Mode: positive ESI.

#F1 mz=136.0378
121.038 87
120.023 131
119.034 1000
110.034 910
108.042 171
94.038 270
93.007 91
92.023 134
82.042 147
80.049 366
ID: Losses from the precursor: CO to 108.042. Formula: undetermined. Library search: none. RT = 0.3 min

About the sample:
Sample origin: Homo sapiens
MS platform: impact
Sample: treatment: surgery (ileocolonic resection or colectomy); clinical group: ulcerative colitis; material: feces
Title: SEED Grants - IBD Fecal
MassIVE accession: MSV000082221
